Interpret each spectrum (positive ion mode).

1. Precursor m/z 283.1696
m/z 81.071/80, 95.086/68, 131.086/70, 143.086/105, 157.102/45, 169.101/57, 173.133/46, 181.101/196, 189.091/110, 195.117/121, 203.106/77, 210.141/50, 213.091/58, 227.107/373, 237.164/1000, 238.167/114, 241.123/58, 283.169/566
Best ion formula, uncertain: C19H23O2+. Confidence 0.81. It comes off at 4.6 min.
Peak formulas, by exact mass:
- 283.169: C19H23O2+ (precursor)
- 241.123: C16H17O2+
- 237.164: C18H21+
- 227.107: C15H15O2+
- 213.091: C14H13O2+
- 195.117: C15H15+
- 189.091: C12H13O2+
- 181.101: C14H13+
- 173.133: C13H17+
- 169.101: C13H13+
- 157.102: C12H13+
- 143.086: C11H11+
- 131.086: C10H11+
- 95.086: C7H11+
- 81.071: C6H9+

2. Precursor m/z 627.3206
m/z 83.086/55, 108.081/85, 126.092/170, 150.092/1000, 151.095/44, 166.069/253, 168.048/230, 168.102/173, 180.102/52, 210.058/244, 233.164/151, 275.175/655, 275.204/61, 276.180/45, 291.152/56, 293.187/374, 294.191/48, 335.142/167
C33H47N4O6S+; most likely C33H46N4O6S as [M+H]+. No structure assigned. Confidence 0.81. It comes off at 4.6 min.
Peak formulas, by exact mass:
- 293.187: C16H25N2O3+
- 291.152: C16H23N2OS+
- 275.204: C15H31O2S+
- 275.175: C16H23N2O2+
- 233.164: C14H21N2O+
- 210.058: C10H12NO2S+
- 180.102: C10H14NO2+
- 168.102: C9H14NO2+
- 168.048: C8H10NOS+
- 166.069: C9H12NS+
- 150.092: C9H12NO+
- 126.092: C7H12NO+
- 108.081: C7H10N+
- 83.086: C6H11+

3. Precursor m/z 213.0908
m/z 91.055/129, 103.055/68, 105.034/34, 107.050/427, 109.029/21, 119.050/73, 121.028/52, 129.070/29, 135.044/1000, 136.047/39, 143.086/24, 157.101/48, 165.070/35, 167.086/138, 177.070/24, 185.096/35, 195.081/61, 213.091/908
Tentatively Pinosylvin, Oc1cc(O)cc(C=Cc2ccccc2)c1 (C14H12O2, [M+H]+). Likely class: Stilbenes. Confidence 0.61. It comes off at 4.6 min.
Peak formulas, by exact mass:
- 213.091: C14H13O2+ (precursor)
- 195.081: C14H11O+
- 167.086: C13H11+
- 157.101: C12H13+
- 135.044: C8H7O2+
- 121.028: C7H5O2+
- 119.050: C8H7O+
- 107.050: C7H7O+
- 103.055: C8H7+
- 91.055: C7H7+
Candidates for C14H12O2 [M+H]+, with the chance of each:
- Pinosylvin, Oc1cc(O)cc(C=Cc2ccccc2)c1 61%
- 2-phenyl-2,3-dihydro-1-benzofuran-4-ol, Oc1cccc2c1CC(c1ccccc1)O2 4%
- other 35%

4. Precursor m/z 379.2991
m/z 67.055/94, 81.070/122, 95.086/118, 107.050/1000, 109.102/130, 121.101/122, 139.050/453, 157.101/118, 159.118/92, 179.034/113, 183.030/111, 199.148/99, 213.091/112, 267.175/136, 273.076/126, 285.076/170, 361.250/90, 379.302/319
Best ion formula, uncertain: C27H39O+. Likely class: Steroids and steroid derivatives. This scan alone may not settle the call. Confidence 0.78. It comes off at 4.6 min.
Peak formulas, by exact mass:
- 379.302: C27H39O+ (precursor)
- 267.175: C19H23O+
- 199.148: C15H19+
- 159.118: C12H15+
- 157.101: C12H13+
- 121.101: C9H13+
- 109.102: C8H13+
- 107.050: C7H7O+
- 95.086: C7H11+
- 81.070: C6H9+
- 67.055: C5H7+

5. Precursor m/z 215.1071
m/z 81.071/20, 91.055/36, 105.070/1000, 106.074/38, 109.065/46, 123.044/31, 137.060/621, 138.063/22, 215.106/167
[M+H]+ of C14H14O2; a weak lead is Dihydropinosylvin, Oc1cc(O)cc(CCc2ccccc2)c1 or something close to it. Likely class: Stilbenes. Confidence 0.51. It comes off at 4.6 min.
Peak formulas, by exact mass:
- 215.106: C14H15O2+ (precursor)
- 137.060: C8H9O2+
- 109.065: C7H9O+
- 105.070: C8H9+
Candidates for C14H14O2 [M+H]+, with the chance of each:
- Phenylethyl resorcinol, CC(c1ccccc1)c1ccc(O)cc1O 30%
- Dihydropinosylvin, Oc1cc(O)cc(CCc2ccccc2)c1 15%
- 2-(1-phenylethyl)benzene-1,3-diol, CC(c1ccccc1)c1c(O)cccc1O 5%
- other 50%

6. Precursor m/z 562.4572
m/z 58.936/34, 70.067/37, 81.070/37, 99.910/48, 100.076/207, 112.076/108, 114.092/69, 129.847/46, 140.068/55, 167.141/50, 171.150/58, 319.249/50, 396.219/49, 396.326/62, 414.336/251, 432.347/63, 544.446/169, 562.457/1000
Ion formula C33H60N3O4+; adduct and structure open. This scan alone may not settle the call. Confidence 0.96. It comes off at 4.6 min.
Peak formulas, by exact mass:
- 562.457: C33H60N3O4+ (precursor)
- 432.347: C27H46NO3+
- 414.336: C27H44NO2+
- 171.150: C9H19N2O+
- 114.092: C6H12NO+
- 112.076: C6H10NO+
- 100.076: C5H10NO+
- 81.070: C6H9+
Candidates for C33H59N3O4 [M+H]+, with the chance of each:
- CC(=O)NCCCCNCCCNC(=O)CCC(C)C1CCC2C3CCC4CC(O)CCC4(C)C3CC(O)C12C 8%
- CC(=O)NCCCCNCCCNC(=O)CCC(C)C1CCC2C3CC(O)C4CC(O)CCC4(C)C3CCC12C 5%
- other 87%

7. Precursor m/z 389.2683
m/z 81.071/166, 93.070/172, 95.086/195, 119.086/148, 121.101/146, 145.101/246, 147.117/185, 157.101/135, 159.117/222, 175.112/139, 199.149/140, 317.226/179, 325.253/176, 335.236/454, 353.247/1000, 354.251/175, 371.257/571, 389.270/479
Likely CC(CCC(=O)O)C1CCC2C3C(O)C(O)C4CC(O)CCC4(C)C3CC(O)C12C or a close isomer (C24H40O6, [M+H-2H2O]+). Likely class: Steroids and steroid derivatives. Confidence 0.80. It comes off at 4.6 min.
Peak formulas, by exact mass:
- 389.270: C24H37O4+ (precursor)
- 353.247: C24H33O2+
- 325.253: C23H33O+
- 199.149: C15H19+
- 175.112: C12H15O+
- 159.117: C12H15+
- 157.101: C12H13+
- 147.117: C11H15+
- 145.101: C11H13+
- 121.101: C9H13+
- 119.086: C9H11+
- 95.086: C7H11+
- 93.070: C7H9+
- 81.071: C6H9+
Candidates, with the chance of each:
- 3beta,7alpha,12alpha-Trihydroxychol-5-en-24-oic Acid, CC(CCC(=O)O)C1CCC2C3C(O)C=C4CC(O)CCC4(C)C3CC(O)C12C as [M+H-H2O]+ 11%
- CC(CCC(=O)O)C1CCC2C3C(O)C(O)C4CC(O)CCC4(C)C3CC(O)C12C as [M+H-2H2O]+ 5%
- CC(CCC(=O)O)C1CCC2C3C(=O)C(O)C4CC(O)CCC4(C)C3CCC12C as [M+H-H2O]+ 4%
- other 80%

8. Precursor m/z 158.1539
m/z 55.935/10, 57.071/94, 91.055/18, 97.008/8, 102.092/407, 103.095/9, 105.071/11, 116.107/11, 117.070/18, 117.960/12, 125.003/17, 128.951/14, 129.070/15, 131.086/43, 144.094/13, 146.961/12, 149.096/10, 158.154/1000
C9H20NO+; most likely C9H19NO as [M+H]+. No structure assigned. This scan alone may not settle the call. Confidence 0.79. It comes off at 4.6 min.
Peak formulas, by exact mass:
- 158.154: C9H20NO+ (precursor)
- 102.092: C5H12NO+
- 57.071: C4H9+

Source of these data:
Sample origin: Rattus norvegicus
Instrument: Q Exactive
Run details: latitude and longitude as deposited: 42.06 N, 87.67 W; extract: methanol-water methanol-water (1:1); method: C18 reverse phase, positive mode, Q Exactive; time: time point 2; strain: Sprague Dawley; treatment: control diet; material: feces
Project: ONR Primary - Stool and Plasma
